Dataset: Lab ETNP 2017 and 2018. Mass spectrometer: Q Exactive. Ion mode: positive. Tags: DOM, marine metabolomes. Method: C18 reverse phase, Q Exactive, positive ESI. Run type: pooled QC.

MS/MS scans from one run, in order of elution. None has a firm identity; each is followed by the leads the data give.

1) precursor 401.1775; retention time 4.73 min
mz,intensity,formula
100.1121,11,
121.0623,12,C6H10NaO+
123.0416,100,
137.0573,63,C6H10NaO2+
165.0522,11,C7H10NaO3+
179.0677,17,C8H12NaO3+
197.0784,40,C8H14NaO4+
211.0942,23,C9H16NaO4+ (C8H14O5 lost)
271.1168,19,C13H19O6+ (C4H11NaO3 lost)
401.1724,16,
Result: Ion C17H30NaO9+, likely [M+Na]+ of C17H30O9; structure open.

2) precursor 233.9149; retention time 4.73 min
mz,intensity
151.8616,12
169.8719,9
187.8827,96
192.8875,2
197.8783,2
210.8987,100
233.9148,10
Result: Likely inorganic or metal-containing ion.

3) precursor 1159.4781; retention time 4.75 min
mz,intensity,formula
89.0596,9,C4H9O2+
195.0627,63,C8H12NaO4+
213.0733,10,C8H14NaO5+
281.0996,100,C12H18NaO6+
299.1102,9,C12H20NaO7+
367.1362,48,C16H24NaO8+
453.1729,23,C20H30NaO10+
539.2115,12,
625.2429,6,
1159.4760,12,C52H80NaO27+ (precursor)
Result: Ion C52H80NaO27+, likely [M+Na]+ of C52H80O27; structure open.
Possible structures for C52H80O27 [M+Na]+ (probability): 0.18 CC(O)CC(=O)OC(C)CC(=O)OC(C)CC(=O)OC(C)CC(=O)OC(C)CC(=O)OC(C)CC(=O)OC(C)CC(=O)OC(C)CC(=O)OC(C)CC(=O)OC(C)CC(=O)OC(C)CC(=O)OC(C)CC(=O)OC(C)CC(=O)O (in silico); 0.82 none of these

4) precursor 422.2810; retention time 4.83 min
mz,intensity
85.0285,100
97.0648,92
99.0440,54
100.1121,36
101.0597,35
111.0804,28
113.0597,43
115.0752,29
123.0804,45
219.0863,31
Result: Fragments with one fitting formula: 115.0752 C6H11O2+, 113.0597 C6H9O2+, 111.0804 C7H11O+, 101.0597 C5H9O2+, 100.1121 C6H14N+, 99.0440 C5H7O2+, 97.0648 C6H9O+, 85.0285 C4H5O2+. Formula: undetermined. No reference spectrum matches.

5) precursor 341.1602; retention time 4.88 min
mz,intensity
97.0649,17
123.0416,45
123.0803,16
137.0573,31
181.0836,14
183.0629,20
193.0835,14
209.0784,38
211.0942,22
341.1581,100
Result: Best ion formula, uncertain: C17H25O7+. A better scan would help confirm this. Much of the strong signal is not assigned to this ion.

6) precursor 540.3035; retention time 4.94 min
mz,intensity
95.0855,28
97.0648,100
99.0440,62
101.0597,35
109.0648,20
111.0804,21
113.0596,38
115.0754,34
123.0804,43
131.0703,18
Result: Fragments with one fitting formula: 131.0703 C6H11O3+, 115.0754 C6H11O2+, 113.0596 C6H9O2+, 111.0804 C7H11O+, 109.0648 C7H9O+, 101.0597 C5H9O2+, 99.0440 C5H7O2+, 97.0648 C6H9O+, 95.0855 C7H11+. Formula candidates: C24H46NO12+ (score 0.21, explains 100%). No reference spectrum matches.

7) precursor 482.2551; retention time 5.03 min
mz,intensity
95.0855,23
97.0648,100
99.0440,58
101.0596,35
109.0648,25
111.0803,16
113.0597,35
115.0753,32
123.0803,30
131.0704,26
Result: Fragments with one fitting formula: 131.0704 C6H11O3+, 115.0753 C6H11O2+, 113.0597 C6H9O2+, 111.0803 C7H11O+, 109.0648 C7H9O+, 101.0596 C5H9O2+, 99.0440 C5H7O2+, 97.0648 C6H9O+, 95.0855 C7H11+. Formula candidates: C28H36NO6+ (score 0.28, explains 100%). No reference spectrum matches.

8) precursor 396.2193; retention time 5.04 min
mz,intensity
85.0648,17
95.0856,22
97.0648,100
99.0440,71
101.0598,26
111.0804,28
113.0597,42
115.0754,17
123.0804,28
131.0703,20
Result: Formula candidates: C21H34NO4S+ (score 0.50, explains 100%). Top candidate: [M+H]+ of C21H33NO4S. If C21H34NO4S+: fragments: 131.0703 C6H11O3+, 115.0754 C6H11O2+, 113.0597 C6H9O2+, 111.0804 C7H11O+, 101.0598 C5H9O2+, 99.0440 C5H7O2+, 97.0648 C6H9O+, 95.0856 C7H11+, 85.0648 C5H9O+. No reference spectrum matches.

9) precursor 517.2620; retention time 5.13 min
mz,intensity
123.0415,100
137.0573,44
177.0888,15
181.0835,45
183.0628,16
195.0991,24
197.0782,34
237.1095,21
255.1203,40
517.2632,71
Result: Formula: undetermined. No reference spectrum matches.

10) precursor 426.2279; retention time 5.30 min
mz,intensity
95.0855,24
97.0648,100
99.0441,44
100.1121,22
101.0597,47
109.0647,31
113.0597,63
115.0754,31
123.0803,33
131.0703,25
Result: Formula candidates: C25H32NO5+ (score 0.89, explains 96%). If C25H32NO5+: peaks explained: 131.0703 C6H11O3+, 115.0754 C6H11O2+, 113.0597 C6H9O2+, 109.0647 C7H9O+, 101.0597 C5H9O2+, 100.1121 C6H14N+, 99.0441 C5H7O2+, 97.0648 C6H9O+, 95.0855 C7H11+. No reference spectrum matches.

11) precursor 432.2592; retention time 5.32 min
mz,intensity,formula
97.0648,100,C6H9O+
99.0440,53,C5H7O2+
101.0597,34,C5H9O2+
109.0648,45,C7H9O+
111.0804,49,C7H11O+
113.0597,61,C6H9O2+
115.0754,40,C6H11O2+
123.0804,71,
137.0960,29,
169.0858,35,C9H13O3+
Result: Best ion formula, uncertain: C21H38NO8+.

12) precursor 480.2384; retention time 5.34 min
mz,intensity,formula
87.0441,43,C4H7O2+
97.0648,55,C6H9O+
99.0441,35,C5H7O2+
101.0597,38,C5H9O2+
113.0596,22,C6H9O2+
119.0703,20,C5H11O3+
123.0804,29,
155.0702,100,C8H11O3+
173.0807,26,C8H13O4+
259.1177,24,C12H19O6+
Result: Best ion formula, uncertain: C28H34NO6+.
Possible structures for C28H33NO6 [M+H]+ (probability): 0.31 7-hydroxydeoxyspectinabilin, COc1oc(C(O)CC(C)=CC(C)=CC(C)=CC(C)=Cc2ccc([N+](=O)[O-])cc2)c(C)c(=O)c1C; 0.05 COc1oc(C2CC(=CC(C)=CC(C)=CC(C)=Cc3ccc(N(O)O)cc3)CO2)c(C)c(=O)c1C; 0.64 none of these

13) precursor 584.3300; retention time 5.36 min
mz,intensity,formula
95.0856,37,C7H11+
97.0648,100,C6H9O+
99.0441,87,C5H7O2+
101.0598,33,C5H9O2+
109.0649,19,C7H9O+
109.1013,21,C8H13+
111.0805,33,C7H11O+
113.0597,47,C6H9O2+
115.0755,20,C6H11O2+
123.0805,53,
Result: Best ion formula, uncertain: C26H50NO13+.

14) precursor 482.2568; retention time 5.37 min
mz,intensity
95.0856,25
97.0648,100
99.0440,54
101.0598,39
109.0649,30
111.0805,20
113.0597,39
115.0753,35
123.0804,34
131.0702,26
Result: Formula candidates: C25H40NO6S+ (score 0.85, explains 100%). If C25H40NO6S+: fragments: 131.0702 C6H11O3+, 115.0753 C6H11O2+, 113.0597 C6H9O2+, 111.0805 C7H11O+, 109.0649 C7H9O+, 101.0598 C5H9O2+, 99.0440 C5H7O2+, 97.0648 C6H9O+, 95.0856 C7H11+. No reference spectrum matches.

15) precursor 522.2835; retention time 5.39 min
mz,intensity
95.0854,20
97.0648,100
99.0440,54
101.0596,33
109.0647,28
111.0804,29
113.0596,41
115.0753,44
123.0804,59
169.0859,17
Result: Fragments with one fitting formula: 115.0753 C6H11O2+, 113.0596 C6H9O2+, 111.0804 C7H11O+, 109.0647 C7H9O+, 101.0596 C5H9O2+, 99.0440 C5H7O2+, 97.0648 C6H9O+, 95.0854 C7H11+. Formula candidates: C24H45NO9P+ (score 0.42, explains 100%); C31H40NO6+ (score 0.11, explains 100%). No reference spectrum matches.

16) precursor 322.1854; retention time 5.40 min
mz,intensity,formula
83.0493,20,C5H7O+
85.0649,21,C5H9O+
93.0699,17,C7H9+
95.0855,28,C7H11+
97.0648,91,C6H9O+
99.0440,69,C5H7O2+
101.0597,27,C5H9O2+
111.0804,100,C7H11O+
113.0596,37,C6H9O2+
123.0804,25,
Result: Ion C14H28NO7+, likely [M+NH4]+ of C14H24O7; structure open.

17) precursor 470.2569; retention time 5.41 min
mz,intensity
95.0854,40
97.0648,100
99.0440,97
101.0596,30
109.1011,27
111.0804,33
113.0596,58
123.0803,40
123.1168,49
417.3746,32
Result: Formula candidates: C24H40NO6S+ (score 0.77, explains 95%). If C24H40NO6S+: fragments: 123.1168 C9H15+, 113.0596 C6H9O2+, 111.0804 C7H11O+, 109.1011 C8H13+, 101.0596 C5H9O2+, 99.0440 C5H7O2+, 97.0648 C6H9O+, 95.0854 C7H11+. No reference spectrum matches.

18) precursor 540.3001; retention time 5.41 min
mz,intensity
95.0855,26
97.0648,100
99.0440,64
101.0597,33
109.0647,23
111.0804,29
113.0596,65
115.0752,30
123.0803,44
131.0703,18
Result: Formula candidates: C28H48NO5P2+ (score 0.50, explains 100%); C24H46NO12+ (score 0.32, explains 100%). Top candidate: [M+H]+ of C28H47NO5P2. If C28H48NO5P2+: fragments: 115.0752 C6H11O2+, 113.0596 C6H9O2+, 111.0804 C7H11O+, 109.0647 C7H9O+, 101.0597 C5H9O2+, 99.0440 C5H7O2+, 97.0648 C6H9O+, 95.0855 C7H11+. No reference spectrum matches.

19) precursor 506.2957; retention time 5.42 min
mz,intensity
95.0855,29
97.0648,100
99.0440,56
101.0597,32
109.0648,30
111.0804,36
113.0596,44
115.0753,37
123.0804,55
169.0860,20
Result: Formula candidates: C24H44NO10+ (score 0.83, explains 100%). Top candidate: [M+NH4]+ of C24H40O10. If C24H44NO10+: fragments: 169.0860 C9H13O3+, 115.0753 C6H11O2+, 113.0596 C6H9O2+, 111.0804 C7H11O+, 109.0648 C7H9O+, 101.0597 C5H9O2+, 99.0440 C5H7O2+, 97.0648 C6H9O+, 95.0855 C7H11+. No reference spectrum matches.

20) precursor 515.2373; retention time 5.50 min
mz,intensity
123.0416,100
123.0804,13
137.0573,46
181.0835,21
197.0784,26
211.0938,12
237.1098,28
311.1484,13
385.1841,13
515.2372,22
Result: Formula: undetermined. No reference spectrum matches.

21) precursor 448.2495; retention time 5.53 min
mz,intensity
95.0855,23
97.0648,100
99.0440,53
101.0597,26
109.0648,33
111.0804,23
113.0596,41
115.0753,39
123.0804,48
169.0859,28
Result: Fragments with one fitting formula: 115.0753 C6H11O2+, 113.0596 C6H9O2+, 111.0804 C7H11O+, 109.0648 C7H9O+, 101.0597 C5H9O2+, 99.0440 C5H7O2+, 97.0648 C6H9O+, 95.0855 C7H11+. Formula candidates: C28H34NO4+ (score 0.25, explains 100%). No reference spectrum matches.

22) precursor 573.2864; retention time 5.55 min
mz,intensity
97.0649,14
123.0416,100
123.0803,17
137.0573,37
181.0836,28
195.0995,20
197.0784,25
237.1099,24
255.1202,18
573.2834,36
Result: Fragments with one fitting formula: 97.0649 C6H9O+. Formula candidates: C26H46NaO12+ (score 0.15, explains 100%). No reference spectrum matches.

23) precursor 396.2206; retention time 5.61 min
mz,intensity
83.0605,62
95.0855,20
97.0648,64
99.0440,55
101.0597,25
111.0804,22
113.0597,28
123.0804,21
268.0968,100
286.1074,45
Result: Fragments with one fitting formula: 113.0597 C6H9O2+, 111.0804 C7H11O+, 101.0597 C5H9O2+, 99.0440 C5H7O2+, 97.0648 C6H9O+, 95.0855 C7H11+, 83.0605 C4H7N2+. Formula: undetermined. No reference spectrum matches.

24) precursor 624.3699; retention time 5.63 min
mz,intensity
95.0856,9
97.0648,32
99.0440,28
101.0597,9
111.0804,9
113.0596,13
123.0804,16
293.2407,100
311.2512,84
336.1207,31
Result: Fragments with one fitting formula: 113.0596 C6H9O2+, 111.0804 C7H11O+, 101.0597 C5H9O2+, 99.0440 C5H7O2+, 97.0648 C6H9O+, 95.0856 C7H11+. Formula: undetermined. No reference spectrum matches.

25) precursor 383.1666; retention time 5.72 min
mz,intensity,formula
97.0648,25,C6H9O+
121.0623,53,C6H10NaO+
121.1011,16,
123.0416,100,
123.0804,40,
135.0780,20,C7H12NaO+
137.0572,96,C6H10NaO2+
179.0678,22,C8H12NaO3+
253.1051,45,C11H18NaO5+ (C6H10O3 lost)
383.1652,30,C17H28NaO8+ (precursor)
Result: Best ion formula, uncertain: C17H28NaO8+.

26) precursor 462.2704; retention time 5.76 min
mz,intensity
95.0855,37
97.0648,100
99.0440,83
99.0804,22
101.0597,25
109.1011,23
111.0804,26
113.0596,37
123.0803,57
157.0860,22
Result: Formula candidates: C22H40NO9+ (score 0.74, explains 100%); C23H44NO4S2+ (score 0.12, explains 100%). If C22H40NO9+: main product ions: 157.0860 C8H13O3+, 113.0596 C6H9O2+, 111.0804 C7H11O+, 109.1011 C8H13+, 101.0597 C5H9O2+, 99.0804 C6H11O+, 99.0440 C5H7O2+, 97.0648 C6H9O+, 95.0855 C7H11+. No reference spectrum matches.

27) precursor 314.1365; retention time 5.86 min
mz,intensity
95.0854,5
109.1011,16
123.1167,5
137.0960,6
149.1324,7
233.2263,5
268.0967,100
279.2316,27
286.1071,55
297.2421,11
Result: Fragments with one fitting formula: 149.1324 C11H17+, 123.1167 C9H15+, 109.1011 C8H13+, 95.0854 C7H11+. Formula: undetermined. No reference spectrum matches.

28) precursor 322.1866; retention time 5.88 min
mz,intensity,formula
85.0286,21,C4H5O2+
85.0648,22,C5H9O+
95.0855,30,C7H11+
97.0648,85,C6H9O+
99.0440,67,C5H7O2+
101.0596,25,C5H9O2+
111.0804,100,C7H11O+
113.0596,31,C6H9O2+
123.0804,29,
287.2009,22,
Result: Ion C14H28NO7+, likely [M+NH4]+ of C14H24O7; structure open.

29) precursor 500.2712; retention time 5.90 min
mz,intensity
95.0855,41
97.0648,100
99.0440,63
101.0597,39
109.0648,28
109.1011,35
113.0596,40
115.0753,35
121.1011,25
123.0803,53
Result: Fragments with one fitting formula: 115.0753 C6H11O2+, 113.0596 C6H9O2+, 109.1011 C8H13+, 109.0648 C7H9O+, 101.0597 C5H9O2+, 99.0440 C5H7O2+, 97.0648 C6H9O+, 95.0855 C7H11+. Formula candidates: C21H42NO12+ (score 0.42, explains 96%). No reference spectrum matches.

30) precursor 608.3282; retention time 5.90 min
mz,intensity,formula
95.0855,32,C7H11+
97.0648,84,C6H9O+
99.0440,100,C5H7O2+
101.0597,38,C5H9O2+
111.0803,29,C7H11O+
113.0596,35,C6H9O2+
115.0753,24,C6H11O2+
123.0804,51,
141.0909,22,C8H13O2+
157.0862,16,C8H13O3+
Result: Best ion formula, uncertain: C28H50NO13+.
